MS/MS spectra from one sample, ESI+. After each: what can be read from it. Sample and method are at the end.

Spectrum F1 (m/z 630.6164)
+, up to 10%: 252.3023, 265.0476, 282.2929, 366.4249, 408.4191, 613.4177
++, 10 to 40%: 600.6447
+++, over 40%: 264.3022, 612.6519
Ion formula C42H80NO2+; adduct and structure open. A better scan would help confirm this. Some main peaks are unassigned, so the spectrum may be mixed. Retention 1467 s.

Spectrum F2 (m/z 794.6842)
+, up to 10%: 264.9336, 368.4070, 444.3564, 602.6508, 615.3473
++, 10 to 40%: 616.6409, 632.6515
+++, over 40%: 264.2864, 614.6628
Ion formula C48H92NO7+; adduct and structure open. A better scan would help confirm this. Retention 1466 s.

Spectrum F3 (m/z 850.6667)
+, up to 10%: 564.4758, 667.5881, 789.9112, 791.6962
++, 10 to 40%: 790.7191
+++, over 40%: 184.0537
Ion formula probably C50H93NO7P+. A better scan would help confirm this. Retention 1382 s.

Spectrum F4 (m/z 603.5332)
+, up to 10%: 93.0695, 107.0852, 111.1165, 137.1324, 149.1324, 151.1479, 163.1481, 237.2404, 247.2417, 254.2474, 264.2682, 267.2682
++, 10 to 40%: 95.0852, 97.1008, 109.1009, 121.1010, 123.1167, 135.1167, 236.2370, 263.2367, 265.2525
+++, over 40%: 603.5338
Ion C39H71O4+, likely [M+H-H2O]+ of C39H72O5; structure open. Likely class: Glycerolipids. Retention 1414 s.
Fragment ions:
- 603.5338 C39H71O4+ (precursor)
- 267.2682 C18H35O+
- 265.2525 C18H33O+
- 263.2367 C18H31O+
- 247.2417 C18H31+
- 163.1481 C12H19+
- 151.1479 C11H19+
- 149.1324 C11H17+
- 137.1324 C10H17+
- 135.1167 C10H15+
- 123.1167 C9H15+
- 121.1010 C9H13+
- 111.1165 C8H15+
- 109.1009 C8H13+
- 107.0852 C8H11+
- 97.1008 C7H13+
- 95.0852 C7H11+
- 93.0695 C7H9+

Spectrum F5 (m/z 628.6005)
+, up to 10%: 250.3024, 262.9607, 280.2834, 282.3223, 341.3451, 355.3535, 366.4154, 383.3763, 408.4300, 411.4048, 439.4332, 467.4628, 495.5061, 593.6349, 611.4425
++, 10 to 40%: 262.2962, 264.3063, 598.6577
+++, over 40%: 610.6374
Ion formula C42H78NO2+; adduct and structure open. A better scan would help confirm this. Some main peaks are unassigned, so the spectrum may be mixed. Retention 1420 s.

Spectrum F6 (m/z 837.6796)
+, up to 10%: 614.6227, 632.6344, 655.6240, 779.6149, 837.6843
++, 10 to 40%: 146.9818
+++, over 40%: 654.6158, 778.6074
Probably SM 42:1;O2, C47H95N2O6P, as [M+Na]+. Retention 1463 s.
Fragment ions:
- 837.6843 C47H95N2NaO6P+ (precursor)
- 778.6074 C44H86NNaO6P+
- 146.9818 C2H5NaO4P+

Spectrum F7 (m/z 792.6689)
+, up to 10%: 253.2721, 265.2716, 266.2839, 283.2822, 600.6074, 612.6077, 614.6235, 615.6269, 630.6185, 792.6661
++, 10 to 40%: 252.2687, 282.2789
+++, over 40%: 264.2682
Probably HexCer 42:2;O2, C48H91NO8, as [M+H-H2O]+. Retention 1408 s.
Fragment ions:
- 792.6661 C48H90NO7+ (precursor)
- 614.6235 C42H80NO+
- 282.2789 C18H36NO+
- 264.2682 C18H34N+
- 252.2687 C17H34N+

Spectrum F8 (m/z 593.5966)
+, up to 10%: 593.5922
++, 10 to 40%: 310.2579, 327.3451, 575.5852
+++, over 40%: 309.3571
Ion formula probably C38H77N2O2+. A better scan would help confirm this. Some main peaks are unassigned, so the spectrum may be mixed. Retention 1436 s.

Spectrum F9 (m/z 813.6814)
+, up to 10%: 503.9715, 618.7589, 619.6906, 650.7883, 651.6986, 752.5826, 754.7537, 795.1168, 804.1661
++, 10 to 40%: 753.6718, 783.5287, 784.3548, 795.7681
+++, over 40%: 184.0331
Ion formula probably C47H94N2O6P+. A better scan would help confirm this. Some main peaks are unassigned, so the spectrum may be mixed. Retention 1426 s.

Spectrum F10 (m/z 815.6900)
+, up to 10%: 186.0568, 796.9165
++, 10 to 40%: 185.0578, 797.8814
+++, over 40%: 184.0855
A weak lead: SM 42:2;O2, C47H93N2O6P, [M+H]+. What was isolated is the M+2 isotope of that ion. Retention 1402 s.

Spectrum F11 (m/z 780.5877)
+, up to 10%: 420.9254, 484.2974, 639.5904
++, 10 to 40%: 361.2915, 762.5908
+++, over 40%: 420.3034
Ion formula probably C45H83NO7P+. A better scan would help confirm this. Retention 1385 s.

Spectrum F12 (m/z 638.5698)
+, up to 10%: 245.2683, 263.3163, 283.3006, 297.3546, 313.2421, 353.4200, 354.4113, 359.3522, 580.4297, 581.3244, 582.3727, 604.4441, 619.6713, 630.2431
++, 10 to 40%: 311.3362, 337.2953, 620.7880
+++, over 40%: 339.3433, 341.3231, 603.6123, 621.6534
Ion formula probably C39H76NO5+. A better scan would help confirm this. Some main peaks are unassigned, so the spectrum may be mixed. Retention 1411 s.

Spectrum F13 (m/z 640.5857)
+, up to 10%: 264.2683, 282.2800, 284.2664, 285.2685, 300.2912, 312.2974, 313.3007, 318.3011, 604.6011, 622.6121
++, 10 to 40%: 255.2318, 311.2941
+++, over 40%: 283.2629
Ion formula probably C39H78NO5+. Retention 1460 s.
Fragment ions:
- 311.2941 C20H39O2+
- 283.2629 C18H35O2+
- 255.2318 C16H31O2+

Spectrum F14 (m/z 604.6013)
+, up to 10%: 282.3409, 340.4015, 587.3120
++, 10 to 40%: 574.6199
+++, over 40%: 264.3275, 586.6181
Ion formula C40H78NO2+; adduct and structure open. A better scan would help confirm this. Some main peaks are unassigned, so the spectrum may be mixed. Retention 1469 s.

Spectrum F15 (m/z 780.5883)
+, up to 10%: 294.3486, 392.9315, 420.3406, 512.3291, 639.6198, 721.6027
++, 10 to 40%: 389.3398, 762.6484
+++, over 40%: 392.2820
Ion formula probably C45H83NO7P+. Retention 1369 s.
Fragment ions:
- 389.3398 C26H45O2+

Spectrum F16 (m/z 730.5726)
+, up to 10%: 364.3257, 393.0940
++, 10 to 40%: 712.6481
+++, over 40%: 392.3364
Ion formula probably C41H81NO7P+. A better scan would help confirm this. Retention 1380 s.

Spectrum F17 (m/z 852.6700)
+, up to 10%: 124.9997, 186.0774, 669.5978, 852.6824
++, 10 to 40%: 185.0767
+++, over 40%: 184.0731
Probably PC O-42:5, C50H92NO7P, as [M+H]+. What was isolated is the M+2 isotope of that ion. Retention 1378 s.

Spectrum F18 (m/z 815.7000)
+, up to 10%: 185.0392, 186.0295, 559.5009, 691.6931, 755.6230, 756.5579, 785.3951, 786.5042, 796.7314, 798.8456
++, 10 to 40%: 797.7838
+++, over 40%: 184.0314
Ion C47H96N2O6P+, likely [M+H]+ of C47H95N2O6P; structure open. Likely class: Sphingolipids. A better scan would help confirm this. Retention 1432 s.

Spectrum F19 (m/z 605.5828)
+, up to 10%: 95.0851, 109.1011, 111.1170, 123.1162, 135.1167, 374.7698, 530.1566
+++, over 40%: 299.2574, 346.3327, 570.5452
Low-mass fragments fit 123.1162 C9H15+, 109.1011 C8H13+, 95.0851 C7H11+. Retention 1361 s.

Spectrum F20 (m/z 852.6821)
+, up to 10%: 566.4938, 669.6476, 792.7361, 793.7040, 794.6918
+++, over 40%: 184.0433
Ion formula probably C50H95NO7P+. A better scan would help confirm this. Retention 1437 s.

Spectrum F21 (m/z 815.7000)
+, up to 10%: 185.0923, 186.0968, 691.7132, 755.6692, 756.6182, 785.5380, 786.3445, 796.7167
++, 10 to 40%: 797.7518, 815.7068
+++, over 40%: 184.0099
Ion formula probably C47H96N2O6P+. A better scan would help confirm this. Retention 1422 s.

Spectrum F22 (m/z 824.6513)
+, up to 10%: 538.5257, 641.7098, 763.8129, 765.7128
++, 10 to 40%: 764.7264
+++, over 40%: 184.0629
Ion formula probably C48H91NO7P+. A better scan would help confirm this. Some main peaks are unassigned, so the spectrum may be mixed. Retention 1377 s.

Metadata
MS platform: LTQ Velos ETD
Sample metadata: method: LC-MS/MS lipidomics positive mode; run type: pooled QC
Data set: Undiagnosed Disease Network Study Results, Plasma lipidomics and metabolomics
